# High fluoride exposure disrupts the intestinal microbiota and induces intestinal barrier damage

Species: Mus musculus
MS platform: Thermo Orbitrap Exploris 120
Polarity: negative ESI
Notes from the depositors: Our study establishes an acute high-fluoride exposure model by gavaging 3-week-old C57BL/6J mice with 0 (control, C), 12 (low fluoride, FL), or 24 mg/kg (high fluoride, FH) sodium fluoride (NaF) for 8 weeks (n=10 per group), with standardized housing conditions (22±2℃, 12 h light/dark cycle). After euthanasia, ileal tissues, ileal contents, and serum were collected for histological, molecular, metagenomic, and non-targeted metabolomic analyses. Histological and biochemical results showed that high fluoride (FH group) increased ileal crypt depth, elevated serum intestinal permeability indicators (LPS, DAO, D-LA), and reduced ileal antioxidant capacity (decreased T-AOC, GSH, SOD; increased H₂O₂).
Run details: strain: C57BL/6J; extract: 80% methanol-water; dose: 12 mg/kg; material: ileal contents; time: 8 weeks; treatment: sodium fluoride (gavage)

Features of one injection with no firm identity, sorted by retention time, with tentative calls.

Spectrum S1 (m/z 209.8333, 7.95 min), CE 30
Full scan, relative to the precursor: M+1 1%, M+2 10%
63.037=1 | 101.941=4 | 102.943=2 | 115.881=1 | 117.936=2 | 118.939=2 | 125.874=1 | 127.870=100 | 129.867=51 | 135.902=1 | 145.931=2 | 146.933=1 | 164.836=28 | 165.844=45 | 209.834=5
Reads as inorganic or metal-containing ion. Estimated probability 0.80.

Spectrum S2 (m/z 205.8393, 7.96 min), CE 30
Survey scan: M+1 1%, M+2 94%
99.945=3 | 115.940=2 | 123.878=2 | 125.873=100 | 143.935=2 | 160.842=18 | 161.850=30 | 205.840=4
Reads as inorganic or metal-containing ion. Estimated probability 0.80.

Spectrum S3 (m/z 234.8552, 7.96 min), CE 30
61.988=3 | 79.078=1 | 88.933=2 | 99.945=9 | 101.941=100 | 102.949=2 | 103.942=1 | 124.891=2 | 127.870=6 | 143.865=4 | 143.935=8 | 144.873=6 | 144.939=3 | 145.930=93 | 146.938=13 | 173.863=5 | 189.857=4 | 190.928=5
Reads as inorganic or metal-containing ion. Estimated probability 0.80.

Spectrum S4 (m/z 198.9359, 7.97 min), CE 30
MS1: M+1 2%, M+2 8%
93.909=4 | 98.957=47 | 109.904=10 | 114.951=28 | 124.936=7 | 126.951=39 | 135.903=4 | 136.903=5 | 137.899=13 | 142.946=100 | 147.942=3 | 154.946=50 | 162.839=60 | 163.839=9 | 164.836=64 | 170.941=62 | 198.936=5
Reads as inorganic or metal-containing ion. Estimated probability 0.80.

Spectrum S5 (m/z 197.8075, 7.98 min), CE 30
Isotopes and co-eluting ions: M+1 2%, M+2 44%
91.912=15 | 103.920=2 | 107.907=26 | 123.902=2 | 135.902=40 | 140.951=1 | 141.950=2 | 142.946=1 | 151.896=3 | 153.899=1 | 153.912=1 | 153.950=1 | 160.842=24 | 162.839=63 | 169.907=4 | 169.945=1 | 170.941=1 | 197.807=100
Reads as inorganic or metal-containing ion. Estimated probability 0.80.

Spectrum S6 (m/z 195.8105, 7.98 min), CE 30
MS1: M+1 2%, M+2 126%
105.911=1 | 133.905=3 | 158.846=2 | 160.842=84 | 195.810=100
Reads as inorganic or metal-containing ion. Estimated probability 0.65.

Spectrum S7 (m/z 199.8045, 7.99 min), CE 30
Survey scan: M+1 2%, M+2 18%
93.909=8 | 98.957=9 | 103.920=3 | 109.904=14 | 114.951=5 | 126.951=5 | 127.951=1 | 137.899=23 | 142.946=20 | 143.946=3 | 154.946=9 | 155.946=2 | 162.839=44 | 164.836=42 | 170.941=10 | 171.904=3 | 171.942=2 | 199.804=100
Reads as inorganic or metal-containing ion. Estimated probability 0.80.

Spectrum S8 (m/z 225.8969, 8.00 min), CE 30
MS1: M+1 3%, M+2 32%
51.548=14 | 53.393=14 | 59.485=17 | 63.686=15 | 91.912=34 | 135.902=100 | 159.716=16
Reads as inorganic or metal-containing ion. Estimated probability 0.80.

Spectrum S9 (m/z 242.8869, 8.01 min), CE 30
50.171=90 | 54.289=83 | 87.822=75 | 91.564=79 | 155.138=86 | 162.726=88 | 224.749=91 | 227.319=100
Reads as inorganic or metal-containing ion. A better scan would help confirm this. Estimated probability 0.78.

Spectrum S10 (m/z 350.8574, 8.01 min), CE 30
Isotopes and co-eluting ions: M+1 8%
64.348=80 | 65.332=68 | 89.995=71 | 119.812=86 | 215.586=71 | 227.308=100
Reads as inorganic or metal-containing ion. A better scan would help confirm this. Estimated probability 0.78.

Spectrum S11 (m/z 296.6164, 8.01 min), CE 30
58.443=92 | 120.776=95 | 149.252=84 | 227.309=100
Reads as inorganic or metal-containing ion. A better scan would help confirm this. Estimated probability 0.78. The spectrum may be mixed.
